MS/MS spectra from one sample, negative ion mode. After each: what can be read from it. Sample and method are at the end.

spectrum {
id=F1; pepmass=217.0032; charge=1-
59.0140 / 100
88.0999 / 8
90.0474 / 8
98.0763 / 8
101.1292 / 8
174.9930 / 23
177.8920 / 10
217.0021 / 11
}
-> Best ion formula, uncertain: C4H9O8S-. This ion alone may not settle the call. RT = 418 s CE 77.
Peak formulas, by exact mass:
- 217.0021 C4H9O8S- precursor
- 59.0140 C2H3O2-

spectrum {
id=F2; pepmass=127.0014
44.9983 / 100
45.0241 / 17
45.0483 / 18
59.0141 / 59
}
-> Likely salt cluster ion: C3H4O4Na-. RT = 416 s CE 77.

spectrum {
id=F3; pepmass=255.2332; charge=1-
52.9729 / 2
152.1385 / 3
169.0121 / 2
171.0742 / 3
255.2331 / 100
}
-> Composition C16H31O2-; not identified further. RT = 416 s CE 77.

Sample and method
Organism: Escherichia coli
Mass spectrometer: Thermo Orbitrap Exploris 240
This injection: strain: clinical isolate; dose: 4x MIC; material: bacterial cell pellet; time: 2 h
Project: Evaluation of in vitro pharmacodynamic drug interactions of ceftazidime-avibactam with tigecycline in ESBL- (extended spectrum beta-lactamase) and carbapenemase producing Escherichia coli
